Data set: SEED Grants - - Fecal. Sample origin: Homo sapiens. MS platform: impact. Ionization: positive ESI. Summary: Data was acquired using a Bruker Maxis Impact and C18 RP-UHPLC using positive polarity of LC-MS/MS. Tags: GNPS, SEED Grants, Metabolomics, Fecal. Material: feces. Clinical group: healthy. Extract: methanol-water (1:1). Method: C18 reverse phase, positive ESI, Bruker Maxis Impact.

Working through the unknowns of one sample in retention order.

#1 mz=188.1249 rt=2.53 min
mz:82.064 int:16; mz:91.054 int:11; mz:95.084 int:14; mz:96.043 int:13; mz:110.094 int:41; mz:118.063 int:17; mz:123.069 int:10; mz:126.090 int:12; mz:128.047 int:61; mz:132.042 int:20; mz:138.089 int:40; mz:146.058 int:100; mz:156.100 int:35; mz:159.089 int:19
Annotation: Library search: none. No confident formula. Mass differences fit CH4O to 156.100.

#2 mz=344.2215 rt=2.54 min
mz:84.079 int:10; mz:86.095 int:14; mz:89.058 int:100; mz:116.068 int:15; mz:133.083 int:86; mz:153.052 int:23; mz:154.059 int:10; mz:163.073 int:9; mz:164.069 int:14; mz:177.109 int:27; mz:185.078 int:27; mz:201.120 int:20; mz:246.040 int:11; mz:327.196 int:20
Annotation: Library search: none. Ranked ion formulas (unconfirmed): C16H30N3O5+ (76% of fragment height). Mass differences fit NH3 to 327.196. Fragments with one fitting formula: 89.058 C4H9O2+, 86.095 C5H12N+. Commonly read as 89.058 (polyethylene glycol unit), though other structures fit.

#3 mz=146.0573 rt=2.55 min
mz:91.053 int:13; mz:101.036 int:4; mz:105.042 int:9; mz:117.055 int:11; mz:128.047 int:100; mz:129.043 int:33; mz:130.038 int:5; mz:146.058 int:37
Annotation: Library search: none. No confident formula. Mass differences fit H2O to 128.047. Fragments with one fitting formula: 117.055 C5H9O3+.

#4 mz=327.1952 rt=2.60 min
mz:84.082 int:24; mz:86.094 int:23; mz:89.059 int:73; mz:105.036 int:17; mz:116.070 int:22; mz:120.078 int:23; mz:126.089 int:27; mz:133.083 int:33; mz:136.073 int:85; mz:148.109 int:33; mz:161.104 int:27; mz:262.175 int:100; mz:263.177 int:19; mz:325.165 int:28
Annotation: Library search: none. No confident formula. Fragments with one fitting formula: 116.070 C5H10NO2+, 89.059 C4H9O2+, 84.082 C5H10N+. Commonly read as 89.059 (polyethylene glycol unit), 84.082 (lysine or pipecolate immonium), though other structures fit.

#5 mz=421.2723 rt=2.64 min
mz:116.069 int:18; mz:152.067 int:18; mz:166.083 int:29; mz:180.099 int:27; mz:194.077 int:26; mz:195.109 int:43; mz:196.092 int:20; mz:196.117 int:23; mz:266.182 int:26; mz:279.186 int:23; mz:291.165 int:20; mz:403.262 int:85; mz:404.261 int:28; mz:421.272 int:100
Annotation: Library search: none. No confident formula. Mass differences fit H2O to 403.262. Fragments with one fitting formula: 116.069 C5H10NO2+.

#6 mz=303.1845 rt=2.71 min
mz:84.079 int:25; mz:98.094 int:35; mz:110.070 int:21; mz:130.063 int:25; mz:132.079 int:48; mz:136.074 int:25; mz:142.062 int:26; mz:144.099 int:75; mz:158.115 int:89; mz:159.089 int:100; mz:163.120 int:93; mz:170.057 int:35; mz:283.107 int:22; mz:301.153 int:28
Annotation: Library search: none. No confident formula. Fragments with one fitting formula: 84.079 C5H10N+. Commonly read as 84.079 (lysine or pipecolate immonium), though other structures fit.

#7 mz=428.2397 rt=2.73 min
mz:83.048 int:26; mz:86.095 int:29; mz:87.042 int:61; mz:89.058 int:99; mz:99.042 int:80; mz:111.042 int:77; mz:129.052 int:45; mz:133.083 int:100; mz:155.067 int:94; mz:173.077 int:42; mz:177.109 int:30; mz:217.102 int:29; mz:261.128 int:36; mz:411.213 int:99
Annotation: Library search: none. No confident formula. Mass differences fit NH3 to 411.213. Fragments with one fitting formula: 89.058 C4H9O2+, 87.042 C4H7O2+, 86.095 C5H12N+. Commonly read as 89.058 (polyethylene glycol unit), 86.095 (leucine or isoleucine immonium), though other structures fit.

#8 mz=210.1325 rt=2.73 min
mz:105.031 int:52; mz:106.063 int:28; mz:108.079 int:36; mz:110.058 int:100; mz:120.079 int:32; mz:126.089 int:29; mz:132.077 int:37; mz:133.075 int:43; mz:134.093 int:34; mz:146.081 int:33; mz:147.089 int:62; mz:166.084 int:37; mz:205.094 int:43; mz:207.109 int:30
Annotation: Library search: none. No confident formula.

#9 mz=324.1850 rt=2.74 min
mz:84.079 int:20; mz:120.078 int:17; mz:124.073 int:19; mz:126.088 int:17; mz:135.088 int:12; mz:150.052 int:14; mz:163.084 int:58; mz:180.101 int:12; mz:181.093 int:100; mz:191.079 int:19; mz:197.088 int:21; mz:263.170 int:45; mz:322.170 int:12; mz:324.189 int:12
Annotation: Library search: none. No confident formula.

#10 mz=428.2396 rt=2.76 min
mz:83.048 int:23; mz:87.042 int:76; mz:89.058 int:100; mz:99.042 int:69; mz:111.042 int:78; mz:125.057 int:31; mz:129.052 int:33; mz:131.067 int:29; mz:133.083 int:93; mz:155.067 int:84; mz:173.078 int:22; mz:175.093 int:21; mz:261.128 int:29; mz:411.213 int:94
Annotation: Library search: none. No confident formula. Mass differences fit NH3 to 411.213. Fragments with one fitting formula: 87.042 C4H7O2+.

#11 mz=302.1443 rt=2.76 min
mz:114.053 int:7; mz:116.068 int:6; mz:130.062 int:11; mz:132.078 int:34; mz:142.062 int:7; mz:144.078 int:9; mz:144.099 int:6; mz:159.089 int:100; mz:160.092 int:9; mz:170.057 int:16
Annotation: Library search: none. No confident formula.

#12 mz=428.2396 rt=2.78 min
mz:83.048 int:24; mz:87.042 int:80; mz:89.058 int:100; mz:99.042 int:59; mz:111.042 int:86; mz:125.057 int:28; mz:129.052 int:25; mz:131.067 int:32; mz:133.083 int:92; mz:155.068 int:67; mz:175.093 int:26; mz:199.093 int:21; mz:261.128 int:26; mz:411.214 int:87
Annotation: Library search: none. No confident formula. Mass differences fit NH3 to 411.214. Fragments with one fitting formula: 89.058 C4H9O2+, 87.042 C4H7O2+. Commonly read as 89.058 (polyethylene glycol unit), though other structures fit.

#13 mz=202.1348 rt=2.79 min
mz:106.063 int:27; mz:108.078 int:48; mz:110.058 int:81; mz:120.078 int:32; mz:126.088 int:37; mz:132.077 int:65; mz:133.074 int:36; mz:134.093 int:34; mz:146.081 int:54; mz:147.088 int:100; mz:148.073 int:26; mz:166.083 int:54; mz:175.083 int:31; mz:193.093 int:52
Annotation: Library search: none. No confident formula.

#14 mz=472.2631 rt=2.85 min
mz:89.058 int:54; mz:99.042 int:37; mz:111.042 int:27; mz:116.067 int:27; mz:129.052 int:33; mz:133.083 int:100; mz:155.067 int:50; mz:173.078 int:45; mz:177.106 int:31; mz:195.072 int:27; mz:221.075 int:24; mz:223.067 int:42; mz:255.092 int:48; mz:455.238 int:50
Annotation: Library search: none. No confident formula. Mass differences fit NH3 to 455.238.

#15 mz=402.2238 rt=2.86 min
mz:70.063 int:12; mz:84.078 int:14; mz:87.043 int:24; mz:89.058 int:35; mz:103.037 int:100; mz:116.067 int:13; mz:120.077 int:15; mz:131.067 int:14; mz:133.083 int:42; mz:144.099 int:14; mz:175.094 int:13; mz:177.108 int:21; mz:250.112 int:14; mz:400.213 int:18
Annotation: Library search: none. No confident formula. Fragments with one fitting formula: 89.058 C4H9O2+, 87.043 C4H7O2+, 70.063 C4H8N+. Commonly read as 89.058 (polyethylene glycol unit), though other structures fit.

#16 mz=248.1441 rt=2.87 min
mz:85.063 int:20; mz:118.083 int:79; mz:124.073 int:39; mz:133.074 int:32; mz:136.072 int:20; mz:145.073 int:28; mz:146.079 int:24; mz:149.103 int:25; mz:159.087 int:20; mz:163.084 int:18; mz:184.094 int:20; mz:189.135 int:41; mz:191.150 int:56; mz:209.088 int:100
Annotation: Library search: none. No confident formula.

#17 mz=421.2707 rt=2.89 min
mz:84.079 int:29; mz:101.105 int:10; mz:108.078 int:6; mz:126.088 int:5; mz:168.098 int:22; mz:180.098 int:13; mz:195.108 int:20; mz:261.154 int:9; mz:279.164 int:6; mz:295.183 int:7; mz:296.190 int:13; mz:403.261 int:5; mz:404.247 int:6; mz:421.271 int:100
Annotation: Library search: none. No confident formula. Mass differences fit NH3 to 404.247, H2O to 403.261. Fragments with one fitting formula: 84.079 C5H10N+. Commonly read as 84.079 (lysine or pipecolate immonium), though other structures fit.

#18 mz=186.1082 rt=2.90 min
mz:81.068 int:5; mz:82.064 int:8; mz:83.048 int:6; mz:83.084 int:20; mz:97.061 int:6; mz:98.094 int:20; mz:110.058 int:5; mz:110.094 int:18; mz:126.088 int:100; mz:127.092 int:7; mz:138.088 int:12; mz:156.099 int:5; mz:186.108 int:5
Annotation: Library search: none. No confident formula. Mass differences fit C2H4O2 to 126.088.

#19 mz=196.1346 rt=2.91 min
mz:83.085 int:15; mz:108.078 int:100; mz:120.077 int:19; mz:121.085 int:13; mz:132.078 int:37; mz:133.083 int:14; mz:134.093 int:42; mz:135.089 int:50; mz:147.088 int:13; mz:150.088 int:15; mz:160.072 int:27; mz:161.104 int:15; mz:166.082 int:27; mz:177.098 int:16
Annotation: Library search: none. No confident formula. Fragments with one fitting formula: 83.085 C6H11+.

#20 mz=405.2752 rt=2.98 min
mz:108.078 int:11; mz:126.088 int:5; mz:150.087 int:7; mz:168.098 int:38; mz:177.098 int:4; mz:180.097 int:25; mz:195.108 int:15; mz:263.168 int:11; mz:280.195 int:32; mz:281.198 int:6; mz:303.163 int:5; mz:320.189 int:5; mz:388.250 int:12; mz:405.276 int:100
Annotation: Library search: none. No confident formula. Mass differences fit NH3 to 388.250.

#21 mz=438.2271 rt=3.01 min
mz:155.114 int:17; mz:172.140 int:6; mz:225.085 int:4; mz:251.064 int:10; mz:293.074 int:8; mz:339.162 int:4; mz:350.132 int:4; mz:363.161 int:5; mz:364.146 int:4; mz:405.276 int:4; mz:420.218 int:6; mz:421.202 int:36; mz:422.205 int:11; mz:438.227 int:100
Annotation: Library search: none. No confident formula. Mass differences fit NH3 to 421.202, H2O to 420.218.

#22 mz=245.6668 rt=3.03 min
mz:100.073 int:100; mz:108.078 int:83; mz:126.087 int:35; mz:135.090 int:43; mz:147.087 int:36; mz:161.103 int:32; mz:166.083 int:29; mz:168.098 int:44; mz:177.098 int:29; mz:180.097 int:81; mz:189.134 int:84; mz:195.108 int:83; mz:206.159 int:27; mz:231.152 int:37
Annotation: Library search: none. No confident formula.

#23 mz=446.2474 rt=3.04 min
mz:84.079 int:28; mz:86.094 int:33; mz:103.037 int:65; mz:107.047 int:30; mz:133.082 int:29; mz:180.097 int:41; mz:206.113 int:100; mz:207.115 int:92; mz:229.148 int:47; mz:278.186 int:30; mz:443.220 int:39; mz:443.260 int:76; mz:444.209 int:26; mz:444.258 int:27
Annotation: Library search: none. No confident formula.

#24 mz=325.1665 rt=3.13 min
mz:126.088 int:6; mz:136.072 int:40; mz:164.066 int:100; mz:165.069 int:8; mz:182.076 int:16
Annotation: Ion formula probably C15H26NaO6+. Another ion of the same compound would help confirm this. Much of the strong signal is not assigned to this ion.

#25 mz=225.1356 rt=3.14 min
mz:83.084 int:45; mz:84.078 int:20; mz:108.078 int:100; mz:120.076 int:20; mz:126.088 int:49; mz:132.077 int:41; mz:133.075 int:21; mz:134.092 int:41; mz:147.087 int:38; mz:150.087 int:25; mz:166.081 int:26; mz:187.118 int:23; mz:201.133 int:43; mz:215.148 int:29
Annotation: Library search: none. No confident formula. Mass differences fit C6H6 to 147.087.

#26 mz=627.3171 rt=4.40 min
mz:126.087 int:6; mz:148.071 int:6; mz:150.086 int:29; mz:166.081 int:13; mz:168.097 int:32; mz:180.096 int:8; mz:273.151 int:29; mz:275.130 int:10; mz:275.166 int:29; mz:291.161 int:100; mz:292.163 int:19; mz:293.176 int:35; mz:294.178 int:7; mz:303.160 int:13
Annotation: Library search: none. Ranked ion formulas (unconfirmed): C36H43N4O6+ (93% of fragment height).

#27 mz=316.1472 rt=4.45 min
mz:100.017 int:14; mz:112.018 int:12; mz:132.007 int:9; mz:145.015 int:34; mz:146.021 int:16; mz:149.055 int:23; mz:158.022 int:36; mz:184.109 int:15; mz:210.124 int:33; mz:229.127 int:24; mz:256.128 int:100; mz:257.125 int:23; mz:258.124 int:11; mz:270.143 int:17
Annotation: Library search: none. Ranked ion formulas (unconfirmed): C13H22N3O6+ (88% of fragment height). Mass differences fit CH2O2 to 270.143, C2H4O2 to 256.128.

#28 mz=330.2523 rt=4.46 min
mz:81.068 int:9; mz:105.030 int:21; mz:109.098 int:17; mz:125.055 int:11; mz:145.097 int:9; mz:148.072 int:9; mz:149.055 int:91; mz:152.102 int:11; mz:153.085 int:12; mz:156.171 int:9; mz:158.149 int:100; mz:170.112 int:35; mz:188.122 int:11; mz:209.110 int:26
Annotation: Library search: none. No confident formula.

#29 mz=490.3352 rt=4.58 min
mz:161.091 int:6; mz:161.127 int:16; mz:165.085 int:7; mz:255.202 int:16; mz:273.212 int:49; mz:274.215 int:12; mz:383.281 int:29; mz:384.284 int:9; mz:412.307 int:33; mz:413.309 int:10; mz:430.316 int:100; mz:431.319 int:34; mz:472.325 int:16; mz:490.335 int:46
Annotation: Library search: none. No confident formula. Mass differences fit H2O to 472.325, C2H4O2 to 430.316. Fragments with one fitting formula: 161.091 C6H13N2O3+.
